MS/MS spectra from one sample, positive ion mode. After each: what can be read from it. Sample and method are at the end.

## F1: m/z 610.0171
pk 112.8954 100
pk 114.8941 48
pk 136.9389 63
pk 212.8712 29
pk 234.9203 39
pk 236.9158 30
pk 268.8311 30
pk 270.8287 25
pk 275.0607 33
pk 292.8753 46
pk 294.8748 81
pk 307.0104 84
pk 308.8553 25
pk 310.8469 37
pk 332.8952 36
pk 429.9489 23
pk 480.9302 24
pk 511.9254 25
Likely inorganic or metal-containing ion. Estimated probability 0.65. Observed at 24 s.

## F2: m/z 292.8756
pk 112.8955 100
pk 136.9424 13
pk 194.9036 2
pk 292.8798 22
Probably not a sample metabolite as such: salt cluster ion, C2H6O6ClPNaK2+. Estimated probability 0.97. Observed at 27 s.

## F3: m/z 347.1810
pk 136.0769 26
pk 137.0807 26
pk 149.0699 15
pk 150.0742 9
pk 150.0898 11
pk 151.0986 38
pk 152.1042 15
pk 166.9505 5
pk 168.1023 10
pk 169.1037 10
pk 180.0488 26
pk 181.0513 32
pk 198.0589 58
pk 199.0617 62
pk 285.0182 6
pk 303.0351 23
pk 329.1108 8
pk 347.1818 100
Formula: undetermined. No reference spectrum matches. Observed at 30 s.

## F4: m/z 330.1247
pk 91.0559 2
pk 120.0807 7 C8H10N+
pk 134.0492 3
pk 136.0752 4 C8H10NO+ (*c1ncc(C)c(OC)c1C)
pk 149.0219 2
pk 149.0707 11 C8H9N2O+ (*c1nc2ccc(OC)cc2[nH]1)
pk 150.0906 9 C9H12NO+ (*Cc1ncc(C)c(OC)c1C)
pk 151.0987 4 C9H13NO+•
pk 166.0316 3 C8H8NOS+
pk 181.0422 2 C8H9N2OS+ (*Sc1nc2ccc(OC)cc2[nH]1)
pk 182.0618 28
pk 254.1270 1 C15H16N3O+ (loss of C2H4OS)
pk 272.1710 1
pk 277.2098 2
pk 282.1204 2
pk 295.2264 2
pk 297.1455 8 C17H19N3O2+•
pk 330.1264 100 C17H20N3O2S+ (precursor)
Best structure, with high confidence: Ufiprazole, COc1ccc2nc(SCc3ncc(C)c(OC)c3C)[nH]c2c1 (C17H19N3O2S, [M+H]+). Estimated probability 0.91. Observed at 32 s.
Structure candidates for C17H19N3O2S [M+H]+, most likely first: Ufiprazole, COc1ccc2nc(SCc3ncc(C)c(OC)c3C)[nH]c2c1: 0.91; something else: 0.09

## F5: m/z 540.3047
pk 104.1071 4 C5H14NO+
pk 133.0850 5
pk 146.9729 4
pk 274.2537 2
pk 274.2741 39 C16H36NO2+
pk 327.2016 19
pk 335.2545 2 C19H36NaO3+
pk 357.2381 2
pk 375.9824 2
pk 383.9742 3
pk 460.3194 3 C24H47NO5P+ (loss of C2HNaO2)
pk 481.2318 52 C23H39NaO7P+ (loss of C3H9N)
pk 482.3189 2
pk 505.3871 1
pk 522.4154 2
pk 523.4062 2
pk 523.4224 1
pk 540.3036 100 C26H48NNaO7P+ (precursor)
A weak lead: LPC 18:3, C26H48NO7P, [M+Na]+. This ion alone may not settle the call. Estimated probability 0.65. Observed at 70 s.

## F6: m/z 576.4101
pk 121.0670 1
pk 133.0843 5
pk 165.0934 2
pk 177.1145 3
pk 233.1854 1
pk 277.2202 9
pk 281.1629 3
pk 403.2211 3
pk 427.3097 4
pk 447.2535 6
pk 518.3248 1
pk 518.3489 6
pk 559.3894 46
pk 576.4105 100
Composition C30H58NO9+; not identified further. A better scan would help confirm this. Observed at 72 s.

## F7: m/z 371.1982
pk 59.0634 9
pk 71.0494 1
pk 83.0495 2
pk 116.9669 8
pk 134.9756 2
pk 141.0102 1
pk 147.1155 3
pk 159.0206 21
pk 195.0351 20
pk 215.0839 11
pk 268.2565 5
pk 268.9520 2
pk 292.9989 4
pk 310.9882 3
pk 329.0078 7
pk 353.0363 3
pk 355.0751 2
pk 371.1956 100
Low-mass fragments fit 83.0495 C5H7O+, 71.0494 C4H7O+. Formula: undetermined. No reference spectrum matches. Observed at 82 s.

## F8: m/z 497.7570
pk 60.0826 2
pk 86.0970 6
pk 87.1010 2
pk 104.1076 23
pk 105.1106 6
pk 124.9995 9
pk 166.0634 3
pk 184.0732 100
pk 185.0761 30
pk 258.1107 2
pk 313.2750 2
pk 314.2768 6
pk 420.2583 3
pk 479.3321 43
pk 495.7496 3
Low-mass fragments fit 104.1076 C5H14NO+, 86.0970 C5H12N+. Possible markers: 104.1076 (choline). Formula: undetermined. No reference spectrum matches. Observed at 105 s.

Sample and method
Sample origin: Homo sapiens
Method: positive mode QTOF
Clinical group: bipolar disorder (type I)
Material: fasted plasma
Data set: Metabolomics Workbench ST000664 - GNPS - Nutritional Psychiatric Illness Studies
